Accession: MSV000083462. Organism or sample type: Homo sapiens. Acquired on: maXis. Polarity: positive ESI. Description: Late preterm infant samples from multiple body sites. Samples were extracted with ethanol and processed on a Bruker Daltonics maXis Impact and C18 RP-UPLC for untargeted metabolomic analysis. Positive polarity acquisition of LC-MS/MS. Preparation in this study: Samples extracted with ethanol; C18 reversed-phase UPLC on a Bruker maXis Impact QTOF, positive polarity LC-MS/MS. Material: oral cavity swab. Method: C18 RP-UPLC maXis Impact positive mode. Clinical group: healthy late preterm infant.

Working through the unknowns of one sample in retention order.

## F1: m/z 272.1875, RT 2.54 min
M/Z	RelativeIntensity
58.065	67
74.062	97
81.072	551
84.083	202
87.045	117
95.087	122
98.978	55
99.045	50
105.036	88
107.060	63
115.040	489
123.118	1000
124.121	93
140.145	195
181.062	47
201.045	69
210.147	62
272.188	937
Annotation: [M+H]+ of C14H25NO4; a weak lead is COC(=O)CCC(=O)OC1CC(C)(C)NC(C)(C)C1 or something close to it. (p = 0.50).
Ranked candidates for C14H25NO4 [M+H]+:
  COC(=O)CCC(=O)OC1CC(C)(C)NC(C)(C)C1 0.38
  CC1(C)CC(OC(=O)CCCC(=O)O)CC(C)(C)N1 0.37
  none of these 0.25

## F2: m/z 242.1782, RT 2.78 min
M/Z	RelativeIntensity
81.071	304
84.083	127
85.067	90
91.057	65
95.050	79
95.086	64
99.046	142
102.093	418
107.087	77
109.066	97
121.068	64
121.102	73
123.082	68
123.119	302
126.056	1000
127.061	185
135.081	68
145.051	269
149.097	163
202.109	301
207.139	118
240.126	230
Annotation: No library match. Ranked ion formulas (unconfirmed): C13H24NO3+ (73% of fragment height). Fragments with one fitting formula: 123.119 C9H15+, 84.083 C5H10N+, 81.071 C6H9+.

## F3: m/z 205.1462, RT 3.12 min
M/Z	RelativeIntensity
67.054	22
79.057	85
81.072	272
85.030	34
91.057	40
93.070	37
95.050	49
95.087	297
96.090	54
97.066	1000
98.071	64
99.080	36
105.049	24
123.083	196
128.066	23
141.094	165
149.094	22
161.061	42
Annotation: Likely formula C10H20O4 ([M+H]+, ion C10H21O4+). This scan alone may not settle the call. (p = 0.80)

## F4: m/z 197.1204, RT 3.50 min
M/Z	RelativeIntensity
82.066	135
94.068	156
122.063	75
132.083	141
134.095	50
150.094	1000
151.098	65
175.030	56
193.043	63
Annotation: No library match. No formula scored well.

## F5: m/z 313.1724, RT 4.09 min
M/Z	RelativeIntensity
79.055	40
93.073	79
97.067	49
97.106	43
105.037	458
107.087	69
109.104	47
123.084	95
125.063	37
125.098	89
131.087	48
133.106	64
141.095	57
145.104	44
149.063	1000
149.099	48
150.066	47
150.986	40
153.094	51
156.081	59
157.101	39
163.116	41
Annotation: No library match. No formula scored well. Fragments with one fitting formula: 125.098 C8H13O+, 107.087 C8H11+.

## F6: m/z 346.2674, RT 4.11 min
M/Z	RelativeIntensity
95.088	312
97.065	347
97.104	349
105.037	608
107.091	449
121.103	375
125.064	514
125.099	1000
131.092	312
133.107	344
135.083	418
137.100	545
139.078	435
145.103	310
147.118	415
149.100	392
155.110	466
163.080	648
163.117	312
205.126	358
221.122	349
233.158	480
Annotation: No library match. No formula scored well. Fragments with one fitting formula: 121.103 C9H13+.

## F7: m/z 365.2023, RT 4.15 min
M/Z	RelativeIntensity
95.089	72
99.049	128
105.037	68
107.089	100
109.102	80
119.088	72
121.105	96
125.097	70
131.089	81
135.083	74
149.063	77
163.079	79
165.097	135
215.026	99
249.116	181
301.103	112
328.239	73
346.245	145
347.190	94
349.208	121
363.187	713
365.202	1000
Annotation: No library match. Ranked ion formulas (unconfirmed): C18H29N4O2S+ (62% of fragment height).

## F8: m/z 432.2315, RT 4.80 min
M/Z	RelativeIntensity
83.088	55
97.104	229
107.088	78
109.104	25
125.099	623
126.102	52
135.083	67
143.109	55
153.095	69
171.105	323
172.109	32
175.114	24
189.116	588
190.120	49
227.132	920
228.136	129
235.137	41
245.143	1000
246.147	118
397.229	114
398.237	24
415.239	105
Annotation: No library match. No formula scored well. Fragments with one fitting formula: 143.109 C8H15O2+, 107.088 C8H11+.

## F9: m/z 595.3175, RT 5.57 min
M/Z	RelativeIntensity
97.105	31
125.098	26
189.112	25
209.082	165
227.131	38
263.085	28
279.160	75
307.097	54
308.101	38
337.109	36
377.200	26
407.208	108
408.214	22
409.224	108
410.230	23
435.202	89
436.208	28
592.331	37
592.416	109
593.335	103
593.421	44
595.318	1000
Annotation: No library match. No formula scored well. Fragments with one fitting formula: 125.098 C8H13O+.

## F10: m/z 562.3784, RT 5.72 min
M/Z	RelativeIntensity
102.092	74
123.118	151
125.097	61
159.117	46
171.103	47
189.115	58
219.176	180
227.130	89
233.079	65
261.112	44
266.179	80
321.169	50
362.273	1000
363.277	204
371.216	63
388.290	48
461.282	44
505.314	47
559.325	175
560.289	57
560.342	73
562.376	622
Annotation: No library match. Ranked ion formulas (unconfirmed): C32H52NO7+ (81% of fragment height). Fragments with one fitting formula: 123.118 C9H15+.

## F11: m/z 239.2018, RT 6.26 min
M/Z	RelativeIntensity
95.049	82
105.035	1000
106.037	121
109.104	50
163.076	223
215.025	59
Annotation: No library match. Ranked ion formulas (unconfirmed): C15H27O2+ (50% of fragment height).

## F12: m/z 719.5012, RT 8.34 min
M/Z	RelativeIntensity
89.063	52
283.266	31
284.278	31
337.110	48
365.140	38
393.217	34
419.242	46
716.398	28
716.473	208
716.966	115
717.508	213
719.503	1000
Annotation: Best ion formula, uncertain: C36H72NaO12+. Another ion of the same compound would help confirm this.

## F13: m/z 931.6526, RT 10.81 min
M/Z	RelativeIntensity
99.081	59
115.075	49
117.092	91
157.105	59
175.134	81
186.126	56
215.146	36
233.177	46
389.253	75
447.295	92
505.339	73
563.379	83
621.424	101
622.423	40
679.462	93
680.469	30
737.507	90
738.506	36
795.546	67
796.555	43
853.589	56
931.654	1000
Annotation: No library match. No formula scored well.

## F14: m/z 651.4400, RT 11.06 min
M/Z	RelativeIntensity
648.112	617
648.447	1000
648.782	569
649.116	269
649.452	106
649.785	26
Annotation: Best ion formula, uncertain: C35H65NaO7P+. Another ion of the same compound would help confirm this. Some main peaks are unassigned, so the spectrum may be mixed.
